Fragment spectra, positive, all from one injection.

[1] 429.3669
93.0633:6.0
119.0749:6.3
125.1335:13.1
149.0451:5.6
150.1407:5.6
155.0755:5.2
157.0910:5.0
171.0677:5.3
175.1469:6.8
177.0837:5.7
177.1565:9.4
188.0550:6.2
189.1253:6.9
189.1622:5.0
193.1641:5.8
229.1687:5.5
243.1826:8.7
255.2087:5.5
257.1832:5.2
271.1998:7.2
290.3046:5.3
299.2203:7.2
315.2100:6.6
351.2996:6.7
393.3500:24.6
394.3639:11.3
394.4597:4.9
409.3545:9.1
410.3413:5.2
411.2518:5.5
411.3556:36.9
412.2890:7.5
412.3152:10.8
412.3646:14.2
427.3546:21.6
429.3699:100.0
Ion formula probably C29H49O2+. A better scan would help confirm this. RT 8.5 min.

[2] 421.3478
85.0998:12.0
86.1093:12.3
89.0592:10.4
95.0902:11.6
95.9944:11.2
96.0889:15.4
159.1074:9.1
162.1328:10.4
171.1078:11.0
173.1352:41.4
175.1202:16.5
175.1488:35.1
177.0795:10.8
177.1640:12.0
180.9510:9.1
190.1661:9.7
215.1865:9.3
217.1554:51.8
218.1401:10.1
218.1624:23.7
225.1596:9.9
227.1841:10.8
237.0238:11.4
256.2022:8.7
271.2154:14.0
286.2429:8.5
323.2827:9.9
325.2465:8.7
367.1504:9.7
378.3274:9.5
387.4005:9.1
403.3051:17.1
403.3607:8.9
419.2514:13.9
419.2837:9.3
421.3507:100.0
Ion formula probably C30H45O+. A better scan would help confirm this. Much of the strong signal is not assigned to this ion. RT 8.7 min.

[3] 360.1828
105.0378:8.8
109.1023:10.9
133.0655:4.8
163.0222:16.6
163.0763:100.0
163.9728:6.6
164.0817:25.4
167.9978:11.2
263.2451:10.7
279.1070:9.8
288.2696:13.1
Tentatively Di(propylene glycol) dibenzoate, CC(COCC(C)OC(=O)c1ccccc1)OC(=O)c1ccccc1 (C20H22O5, [M+NH4]+). Likely class: Benzene and substituted derivatives. Confidence 0.56. RT 8.7 min.
Structure candidates for C20H22O5 [M+NH4]+, most likely first: 56% Di(propylene glycol) dibenzoate, CC(COCC(C)OC(=O)c1ccccc1)OC(=O)c1ccccc1; 12% 2-(2-benzoyloxypropoxy)propyl benzoate, CC(COC(=O)c1ccccc1)OCC(C)OC(=O)c1ccccc1; 6% 2-(1-benzoyloxypropan-2-yloxy)propyl benzoate, CC(COC(=O)c1ccccc1)OC(C)COC(=O)c1ccccc1; 4% 3-(3-benzoyloxypropoxy)propyl benzoate, O=C(OCCCOCCCOC(=O)c1ccccc1)c1ccccc1; 22% something else
Fragment ions: 109.1023 = C8H13+; 133.0655 = C9H9O+; 163.0763 = C10H11O2+

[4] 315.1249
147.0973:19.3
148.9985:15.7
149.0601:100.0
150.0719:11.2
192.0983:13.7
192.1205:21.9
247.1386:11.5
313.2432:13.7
Ion formula probably C18H19O5+. A better scan would help confirm this. RT 8.7 min.

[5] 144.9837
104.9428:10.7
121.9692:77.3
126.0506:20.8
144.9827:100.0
Ion formula probably C5H2N2NaS+. RT 8.7 min.

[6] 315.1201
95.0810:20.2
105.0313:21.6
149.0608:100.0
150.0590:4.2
[M+Na]+ of C16H20O5; a weak lead is 2-[2-(2-prop-2-ynoxyethoxy)ethoxy]ethyl benzoate, C#CCOCCOCCOCCOC(=O)c1ccccc1 or something close to it. A better scan would help confirm this. Confidence 0.50. RT 8.8 min.
Structure candidates for C16H20O5 [M+Na]+, most likely first: 23% 2-[2-(2-prop-2-ynoxyethoxy)ethoxy]ethyl benzoate, C#CCOCCOCCOCCOC(=O)c1ccccc1; 77% something else
Fragment ions: 105.0313 = C5H6NaO+; 149.0608 = C9H9O2+

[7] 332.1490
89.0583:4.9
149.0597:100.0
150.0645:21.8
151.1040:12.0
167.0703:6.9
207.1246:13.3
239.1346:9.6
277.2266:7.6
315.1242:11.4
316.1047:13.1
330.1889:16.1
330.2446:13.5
Ion formula probably C18H22NO5+. Confidence 0.77. RT 8.9 min.
Structure candidates for C18H18O5 [M+NH4]+, most likely first: 35% Diethylene glycol dibenzoate, O=C(OCCOCCOC(=O)c1ccccc1)c1ccccc1; 65% something else
Fragment ions: 149.0597 = C9H9O2+; 167.0703 = C9H11O3+; 315.1242 = C18H19O5+

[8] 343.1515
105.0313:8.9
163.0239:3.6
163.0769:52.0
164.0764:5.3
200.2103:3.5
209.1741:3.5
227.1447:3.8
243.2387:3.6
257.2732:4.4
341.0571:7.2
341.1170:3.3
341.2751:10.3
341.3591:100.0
Ion formula probably C20H23O5+. A better scan would help confirm this. Much of the strong signal is not assigned to this ion. RT 8.9 min.

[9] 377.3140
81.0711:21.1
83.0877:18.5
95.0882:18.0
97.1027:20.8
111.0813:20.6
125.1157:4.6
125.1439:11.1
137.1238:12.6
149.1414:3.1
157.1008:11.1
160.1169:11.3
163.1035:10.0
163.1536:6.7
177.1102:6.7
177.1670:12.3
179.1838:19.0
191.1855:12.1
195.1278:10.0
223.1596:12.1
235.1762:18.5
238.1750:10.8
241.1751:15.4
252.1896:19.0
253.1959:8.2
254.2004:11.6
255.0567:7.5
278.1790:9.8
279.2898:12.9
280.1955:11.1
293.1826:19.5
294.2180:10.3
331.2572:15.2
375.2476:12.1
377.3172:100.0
Fragments with one fitting formula: 163.1536 C6H19N4O+, 149.1414 C5H17N4O+, 97.1027 C7H13+, 81.0711 C6H9+. No confident formula. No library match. RT 8.9 min.

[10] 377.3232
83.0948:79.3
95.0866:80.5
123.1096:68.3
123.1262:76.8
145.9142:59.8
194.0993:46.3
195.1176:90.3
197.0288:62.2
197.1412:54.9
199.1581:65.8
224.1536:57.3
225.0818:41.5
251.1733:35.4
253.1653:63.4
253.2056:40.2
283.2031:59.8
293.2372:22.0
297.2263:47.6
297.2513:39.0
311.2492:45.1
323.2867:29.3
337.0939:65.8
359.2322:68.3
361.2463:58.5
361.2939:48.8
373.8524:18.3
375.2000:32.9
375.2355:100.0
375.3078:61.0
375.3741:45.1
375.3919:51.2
Ion formula probably C28H41+. A better scan would help confirm this. Much of the strong signal is not assigned to this ion. RT 9.0 min.

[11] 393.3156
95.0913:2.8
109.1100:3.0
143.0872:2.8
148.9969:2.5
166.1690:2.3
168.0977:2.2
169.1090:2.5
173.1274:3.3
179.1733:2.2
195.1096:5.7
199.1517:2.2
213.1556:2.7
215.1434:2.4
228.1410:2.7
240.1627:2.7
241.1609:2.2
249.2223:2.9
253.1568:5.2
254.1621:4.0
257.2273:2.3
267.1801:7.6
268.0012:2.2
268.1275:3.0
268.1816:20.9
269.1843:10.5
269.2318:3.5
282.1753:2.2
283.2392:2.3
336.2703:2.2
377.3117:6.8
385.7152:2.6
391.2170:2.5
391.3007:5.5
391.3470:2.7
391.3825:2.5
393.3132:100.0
Ion formula probably C28H41O+. A better scan would help confirm this. RT 9.0 min.

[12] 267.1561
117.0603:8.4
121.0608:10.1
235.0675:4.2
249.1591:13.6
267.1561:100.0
Ion formula probably C13H24NaO4+. A better scan would help confirm this. RT 9.0 min.

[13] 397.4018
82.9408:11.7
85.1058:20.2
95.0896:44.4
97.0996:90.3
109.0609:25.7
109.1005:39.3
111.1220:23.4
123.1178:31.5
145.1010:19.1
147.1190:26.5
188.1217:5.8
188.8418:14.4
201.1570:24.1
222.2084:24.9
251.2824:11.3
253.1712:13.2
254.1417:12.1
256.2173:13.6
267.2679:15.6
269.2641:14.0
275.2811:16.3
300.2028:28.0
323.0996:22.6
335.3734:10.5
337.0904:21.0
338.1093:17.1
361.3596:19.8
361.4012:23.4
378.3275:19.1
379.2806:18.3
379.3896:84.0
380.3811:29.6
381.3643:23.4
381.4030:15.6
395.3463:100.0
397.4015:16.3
Ion formula probably C26H53O2+. Much of the strong signal is not assigned to this ion. RT 9.1 min.

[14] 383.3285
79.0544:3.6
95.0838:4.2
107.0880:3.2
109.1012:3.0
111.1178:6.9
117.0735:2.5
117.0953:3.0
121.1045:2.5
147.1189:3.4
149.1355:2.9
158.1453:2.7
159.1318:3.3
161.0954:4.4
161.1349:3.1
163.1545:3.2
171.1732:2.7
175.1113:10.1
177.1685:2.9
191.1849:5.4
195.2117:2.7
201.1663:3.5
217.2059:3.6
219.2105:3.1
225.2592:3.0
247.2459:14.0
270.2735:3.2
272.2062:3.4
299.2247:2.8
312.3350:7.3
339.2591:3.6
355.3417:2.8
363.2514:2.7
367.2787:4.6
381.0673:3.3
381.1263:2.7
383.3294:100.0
Fragments with one fitting formula: 163.1545 C6H19N4O+, 111.1178 C8H15+. No confident formula. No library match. RT 9.1 min.

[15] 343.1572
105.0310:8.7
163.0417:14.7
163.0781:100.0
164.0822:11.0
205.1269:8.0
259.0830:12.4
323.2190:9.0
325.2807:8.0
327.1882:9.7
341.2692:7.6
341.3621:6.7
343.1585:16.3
Ion formula probably C20H23O5+. A better scan would help confirm this. Much of the strong signal is not assigned to this ion. RT 9.2 min.

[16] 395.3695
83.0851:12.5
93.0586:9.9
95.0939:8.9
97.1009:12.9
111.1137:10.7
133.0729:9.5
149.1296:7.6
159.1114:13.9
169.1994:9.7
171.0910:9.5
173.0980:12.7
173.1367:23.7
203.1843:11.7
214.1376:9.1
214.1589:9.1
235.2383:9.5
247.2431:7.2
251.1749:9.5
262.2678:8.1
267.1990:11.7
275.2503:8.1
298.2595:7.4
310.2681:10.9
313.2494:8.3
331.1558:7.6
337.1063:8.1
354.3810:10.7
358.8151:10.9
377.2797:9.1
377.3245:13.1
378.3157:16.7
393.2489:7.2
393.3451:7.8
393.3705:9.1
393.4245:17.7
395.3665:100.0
Ion formula probably C29H47+. A better scan would help confirm this. Much of the strong signal is not assigned to this ion. RT 9.2 min.

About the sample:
Source given for the study: environmental samples
Mass spectrometer: maXis
This injection: setting: semi-arid steppe facility; treatment: cadaver decomposition; material: soil swab near human cadaver; method: reverse phase C18, positive ESI, maXis II
Data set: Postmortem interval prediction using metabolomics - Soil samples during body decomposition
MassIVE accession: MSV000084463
